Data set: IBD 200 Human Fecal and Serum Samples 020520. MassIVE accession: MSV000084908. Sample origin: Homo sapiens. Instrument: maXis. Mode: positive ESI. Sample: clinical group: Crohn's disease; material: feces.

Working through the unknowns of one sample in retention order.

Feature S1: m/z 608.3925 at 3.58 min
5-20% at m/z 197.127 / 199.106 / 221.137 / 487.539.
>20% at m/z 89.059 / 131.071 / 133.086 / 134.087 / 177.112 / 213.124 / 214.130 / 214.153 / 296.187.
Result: Ion formula C26H58NO14+; adduct and structure open. Class: Organooxygen compounds. A better scan would help confirm this. (p = 0.90)

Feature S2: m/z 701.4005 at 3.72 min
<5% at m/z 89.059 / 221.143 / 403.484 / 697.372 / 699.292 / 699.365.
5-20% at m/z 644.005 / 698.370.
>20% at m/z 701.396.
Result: Best ion formula, uncertain: C30H62NaO16+. This ion alone may not settle the call.

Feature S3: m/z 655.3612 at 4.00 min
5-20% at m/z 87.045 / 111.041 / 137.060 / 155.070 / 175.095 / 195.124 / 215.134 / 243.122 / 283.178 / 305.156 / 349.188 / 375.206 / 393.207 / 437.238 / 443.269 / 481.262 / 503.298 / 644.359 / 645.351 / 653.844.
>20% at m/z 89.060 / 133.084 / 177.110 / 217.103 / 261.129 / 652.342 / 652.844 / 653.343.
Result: Best ion formula, uncertain: C30H55O15+. A better scan would help confirm this.

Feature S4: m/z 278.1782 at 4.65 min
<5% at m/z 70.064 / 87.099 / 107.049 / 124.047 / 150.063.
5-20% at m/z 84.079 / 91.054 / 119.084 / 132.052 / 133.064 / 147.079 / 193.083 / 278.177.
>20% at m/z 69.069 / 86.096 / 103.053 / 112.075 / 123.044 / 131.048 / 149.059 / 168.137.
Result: Assigned ions: 168.137 C10H18NO+, 149.059 C9H9O2+, 131.048 C9H7O+, 123.044 C7H7O2+, 112.075 C6H10NO+, 86.096 C5H12N+. C16H24NO3+; most likely C16H23NO3 as [M+H]+. No structure assigned. (p = 0.79)

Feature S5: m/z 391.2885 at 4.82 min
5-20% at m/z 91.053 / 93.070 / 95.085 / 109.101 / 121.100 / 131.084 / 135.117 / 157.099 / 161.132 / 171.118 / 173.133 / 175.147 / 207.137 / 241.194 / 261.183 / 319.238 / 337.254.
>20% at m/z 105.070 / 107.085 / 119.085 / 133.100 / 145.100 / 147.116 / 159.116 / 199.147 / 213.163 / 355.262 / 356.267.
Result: Neutral losses: 3 H2O to 337.254. Best ion formula, uncertain: C24H39O4+. Class: Steroids and steroid derivatives. A better scan would help confirm this. (p = 0.88).
Possible structures (probability): 13% CC(CCC(=O)O)C1CCC2C3CC(=O)C4CC(O)CCC4(C)C3CCC12C as [M+H]+ | 5% 3beta,7beta-Dihydroxychol-5-en-24-oic Acid, CC(CCC(=O)O)C1CCC2C3C(O)C=C4CC(O)CCC4(C)C3CCC12C as [M+H]+ | 3% Muricholic acid, CC(CCC(=O)O)C1CCC2C3C(O)C(O)C4CC(O)CCC4(C)C3CCC12C as [M+H-H2O]+ | 3% 12alpha-hydroxy-3-oxo-5beta-cholan-24-oate, CC(CCC(=O)O)C1CCC2C3CCC4CC(=O)CCC4(C)C3CC(O)C12C as [M+H]+ | 76% something else

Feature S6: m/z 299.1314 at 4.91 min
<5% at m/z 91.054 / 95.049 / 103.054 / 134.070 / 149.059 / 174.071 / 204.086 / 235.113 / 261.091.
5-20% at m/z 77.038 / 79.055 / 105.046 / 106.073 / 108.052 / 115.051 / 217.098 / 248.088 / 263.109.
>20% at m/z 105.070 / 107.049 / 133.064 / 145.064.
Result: Assigned ions: 145.064 C10H9O+, 133.064 C9H9O+, 107.049 C7H7O+, 105.070 C8H9+. Tentatively Enterolactone, O=C1OCC(Cc2cccc(O)c2)C1Cc1cccc(O)c1 (C18H18O4, [M+H]+). (p = 0.65).
Possible structures for C18H18O4 [M+H]+ (probability): 65% Enterolactone, O=C1OCC(Cc2cccc(O)c2)C1Cc1cccc(O)c1 | 21% 4,5-bis[(3-hydroxyphenyl)methyl]oxolan-3-one, O=C1COC(Cc2cccc(O)c2)C1Cc1cccc(O)c1 | 6% 4,4-bis[(3-hydroxyphenyl)methyl]oxolan-2-one, O=C1CC(Cc2cccc(O)c2)(Cc2cccc(O)c2)CO1 | 8% something else

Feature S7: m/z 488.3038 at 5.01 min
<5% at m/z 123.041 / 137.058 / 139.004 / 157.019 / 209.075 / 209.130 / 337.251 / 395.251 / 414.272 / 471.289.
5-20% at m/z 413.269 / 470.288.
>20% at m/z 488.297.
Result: Neutral losses: H2O to 470.288, C2H5NO2 to 413.269. Tentatively glycocholic acid, CC(CCC(=O)NCC(=O)O)C1CCC2C3C(O)CC4CC(O)CCC4(C)C3CC(O)C12C or a related isomer (C26H43NO6, [M+Na]+). Class: Steroids and steroid derivatives. A better scan would help confirm this. (p = 0.66).
Possible structures for C26H43NO6 [M+Na]+ (probability): 28% glycocholic acid, CC(CCC(=O)NCC(=O)O)C1CCC2C3C(O)CC4CC(O)CCC4(C)C3CC(O)C12C | 8% CC(CCC(=O)NCC(=O)O)C1CCC2C3CC(O)C4CC(O)CCC4(C)C3CC(O)C12C | 4% CC(CCC(=O)NCC(=O)O)C1CCC2C3(O)CCC4CC(O)CCC4(C)C3CC(O)C12C | 60% something else

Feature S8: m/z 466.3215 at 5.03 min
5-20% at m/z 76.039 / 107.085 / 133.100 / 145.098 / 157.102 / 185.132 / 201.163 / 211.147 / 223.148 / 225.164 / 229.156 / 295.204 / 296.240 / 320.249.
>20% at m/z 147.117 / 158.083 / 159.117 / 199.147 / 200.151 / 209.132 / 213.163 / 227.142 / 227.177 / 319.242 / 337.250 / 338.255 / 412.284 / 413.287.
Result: [M+H]+ of C26H43NO6, probably glycocholic acid, CC(CCC(=O)NCC(=O)O)C1CCC2C3C(O)CC4CC(O)CCC4(C)C3CC(O)C12C. Class: Steroids and steroid derivatives. A better scan would help confirm this. (p = 0.83).
Possible structures for C26H43NO6 [M+H]+ (probability): 83% glycocholic acid, CC(CCC(=O)NCC(=O)O)C1CCC2C3C(O)CC4CC(O)CCC4(C)C3CC(O)C12C | 17% something else

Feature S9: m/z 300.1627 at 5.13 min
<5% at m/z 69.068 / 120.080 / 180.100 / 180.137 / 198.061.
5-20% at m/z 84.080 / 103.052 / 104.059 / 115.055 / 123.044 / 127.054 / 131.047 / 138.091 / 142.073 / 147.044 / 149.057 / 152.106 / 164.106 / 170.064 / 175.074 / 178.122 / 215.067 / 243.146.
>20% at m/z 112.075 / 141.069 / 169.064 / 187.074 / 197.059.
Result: Tentatively O=C(C=CC=CC=Cc1ccc(O)c(O)c1)N1CCCCC1 (C18H21NO3, [M+H]+). (p = 0.67).
Possible structures for C18H21NO3 [M+H]+ (probability): 67% O=C(C=CC=CC=Cc1ccc(O)c(O)c1)N1CCCCC1 | 33% something else

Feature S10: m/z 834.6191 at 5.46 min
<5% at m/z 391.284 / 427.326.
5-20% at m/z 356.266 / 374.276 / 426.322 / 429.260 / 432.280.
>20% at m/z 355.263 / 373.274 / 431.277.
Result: Best ion formula, uncertain: C48H84NO10+. This ion alone may not settle the call. (p = 0.80)

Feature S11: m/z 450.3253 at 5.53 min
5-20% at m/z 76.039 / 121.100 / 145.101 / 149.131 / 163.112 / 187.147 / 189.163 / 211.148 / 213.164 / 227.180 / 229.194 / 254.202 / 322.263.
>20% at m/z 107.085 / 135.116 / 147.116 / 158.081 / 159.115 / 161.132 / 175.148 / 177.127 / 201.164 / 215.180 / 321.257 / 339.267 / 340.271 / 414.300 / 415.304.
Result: Neutral losses: 2 H2O to 414.300. Fragment formulas: 414.300 C26H40NO3+, 339.267 C24H35O+, 321.257 C24H33+, 201.164 C15H21+. [M+H]+ of C26H43NO5, probably Glycoursodeoxycholic acid, CC(CCC(=O)NCC(=O)O)C1CCC2C3C(O)CC4CC(O)CCC4(C)C3CCC12C. Class: Steroids and steroid derivatives. (p = 0.83).
Possible structures for C26H43NO5 [M+H]+ (probability): 83% Glycoursodeoxycholic acid, CC(CCC(=O)NCC(=O)O)C1CCC2C3C(O)CC4CC(O)CCC4(C)C3CCC12C | 3% glycodeoxycholic acid, CC(CCC(=O)NCC(=O)O)C1CCC2C3CCC4CC(O)CCC4(C)C3CC(O)C12C | 14% something else

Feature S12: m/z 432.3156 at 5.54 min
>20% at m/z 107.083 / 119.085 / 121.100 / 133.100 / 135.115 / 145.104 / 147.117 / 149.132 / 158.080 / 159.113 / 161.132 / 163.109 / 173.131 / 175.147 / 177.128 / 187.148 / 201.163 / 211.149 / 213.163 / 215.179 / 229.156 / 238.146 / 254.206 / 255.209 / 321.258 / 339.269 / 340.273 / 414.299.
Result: Best ion formula, uncertain: C26H42NO4+. Possibly formed in the source. (p = 0.77)

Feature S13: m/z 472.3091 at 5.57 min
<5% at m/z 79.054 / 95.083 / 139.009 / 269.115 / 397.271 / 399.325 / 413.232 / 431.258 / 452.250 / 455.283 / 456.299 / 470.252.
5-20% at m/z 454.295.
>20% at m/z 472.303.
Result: Neutral losses: NH3 to 455.283, H2O to 454.295, C3H9N to 413.232. Best ion formula, uncertain: C26H43NNaO5+. A better scan would help confirm this. (p = 0.76).
Possible structures for C26H43NO5 [M+Na]+ (probability): 16% glycodeoxycholic acid, CC(CCC(=O)NCC(=O)O)C1CCC2C3CCC4CC(O)CCC4(C)C3CC(O)C12C | 3% Glycohyodeoxycholic acid, CC(CCC(=O)NCC(=O)O)C1CCC2C3CC(O)C4CC(O)CCC4(C)C3CCC12C | 81% something else

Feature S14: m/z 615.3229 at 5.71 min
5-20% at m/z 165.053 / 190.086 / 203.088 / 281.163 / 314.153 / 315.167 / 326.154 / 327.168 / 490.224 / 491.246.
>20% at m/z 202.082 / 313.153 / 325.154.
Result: Tentatively Urobilinogen, CCC1=C(C)C(Cc2[nH]c(Cc3[nH]c(CC4NC(=O)C(C)=C4CC)c(C)c3CCC(=O)O)c(CCC(=O)O)c2C)NC1=O (C33H44N4O6, [M+Na]+). A better scan would help confirm this. (p = 0.54).
Possible structures for C33H44N4O6 [M+Na]+ (probability): 54% Urobilinogen, CCC1=C(C)C(Cc2[nH]c(Cc3[nH]c(CC4NC(=O)C(C)=C4CC)c(C)c3CCC(=O)O)c(CCC(=O)O)c2C)NC1=O | 6% CCC1=C(C)C(Cc2[nH]c(Cc3[nH]c(CC4NC(=O)C(CC)=C4C)c(C)c3CCC(=O)O)c(CCC(=O)O)c2C)NC1=O | 40% something else

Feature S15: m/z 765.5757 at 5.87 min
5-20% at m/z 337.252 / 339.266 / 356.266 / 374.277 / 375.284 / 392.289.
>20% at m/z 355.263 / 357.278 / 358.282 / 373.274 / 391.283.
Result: Fragments: 373.274 C24H37O3+, 357.278 C24H37O2+, 355.263 C24H35O2+. Best ion formula, uncertain: C48H77O7+. (p = 0.76)

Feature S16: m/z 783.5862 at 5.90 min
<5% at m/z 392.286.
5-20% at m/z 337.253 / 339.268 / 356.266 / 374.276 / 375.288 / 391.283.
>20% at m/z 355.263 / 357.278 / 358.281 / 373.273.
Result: Peaks explained: 373.273 C24H37O3+, 357.278 C24H37O2+, 355.263 C24H35O2+. Tentatively CC(CCC(=O)O)C1CCC2C3C(O)CC4CC(OC(=O)CCC(C)C5CCC6C7C(O)CC8CC(O)CCC8(C)C7CC(O)C56C)CCC4(C)C3CCC12C or a related isomer (C48H78O8, [M+H]+). (p = 0.51).
Possible structures for C48H78O8 [M+H]+ (probability): 38% CC(CCC(=O)O)C1CCC2C3C(O)CC4CC(OC(=O)CCC(C)C5CCC6C7C(O)CC8CC(O)CCC8(C)C7CC(O)C56C)CCC4(C)C3CCC12C | 10% CC(CCC(=O)OC1CCC2(C)C(C1)CC(O)C1C2CC(O)C2(C)C(C(C)CCC(=O)O)CCC12)C1CCC2C3CCC4CC(O)CCC4(C)C3CC(O)C12C | 7% CC(CCC(=O)OC1CCC2(C)C(C1)CC(O)C1C2CC(O)C2(C)C(C(C)CCC(=O)O)CCC12)C1CCC2C3C(O)CC4CC(O)CCC4(C)C3CCC12C | 45% something else

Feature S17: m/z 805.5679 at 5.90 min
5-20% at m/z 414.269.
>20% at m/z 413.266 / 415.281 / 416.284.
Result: Best ion formula, uncertain: C48H78NaO8+. Class: Steroids and steroid derivatives. (p = 0.64).
Possible structures for C48H78O8 [M+Na]+ (probability): 13% CC(CCC(=O)OC1CCC2(C)C(C1)CC(O)C1C2CC(O)C2(C)C(C(C)CCC(=O)O)CCC12)C1CCC2C3CCC4CC(O)CCC4(C)C3CC(O)C12C | 11% CC(CCC(=O)OC1CCC2(C)C(C1)CC(O)C1C2CC(O)C2(C)C(C(C)CCC(=O)O)CCC12)C1CCC2C3C(O)CC4CC(O)CCC4(C)C3CCC12C | 76% something else

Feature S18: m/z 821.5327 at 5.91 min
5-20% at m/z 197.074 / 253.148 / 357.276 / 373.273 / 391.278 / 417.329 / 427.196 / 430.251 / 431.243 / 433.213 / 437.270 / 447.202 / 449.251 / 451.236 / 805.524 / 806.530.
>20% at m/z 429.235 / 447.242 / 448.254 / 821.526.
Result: C48H78KO8+; most likely C48H78O8 as [M+K]+. No structure assigned. This ion alone may not settle the call. (p = 0.73)

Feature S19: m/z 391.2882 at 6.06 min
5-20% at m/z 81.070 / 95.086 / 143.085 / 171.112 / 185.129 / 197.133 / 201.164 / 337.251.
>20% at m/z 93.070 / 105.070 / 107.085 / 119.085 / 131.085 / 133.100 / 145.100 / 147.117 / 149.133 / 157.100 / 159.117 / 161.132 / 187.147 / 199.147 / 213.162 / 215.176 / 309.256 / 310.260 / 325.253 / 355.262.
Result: Fragment formulas: 309.256 C23H33+, 147.117 C11H15+, 145.100 C11H13+. Tentatively 12-Ketolithocholic acid, CC(CCC(=O)O)C1CCC2C3CCC4CC(O)CCC4(C)C3CC(=O)C12C (C24H38O4, [M+H]+). Class: Steroids and steroid derivatives. (p = 0.50).
Possible structures for C24H38O4 [M+H]+ (probability): 50% 12-Ketolithocholic acid, CC(CCC(=O)O)C1CCC2C3CCC4CC(O)CCC4(C)C3CC(=O)C12C | 4% 7beta-Hydroxy-12-oxo-5beta-cholan-24-oic Acid, CC(CCC(=O)O)C1CCC2C3C(O)CC4CCCCC4(C)C3CC(=O)C12C | 46% something else
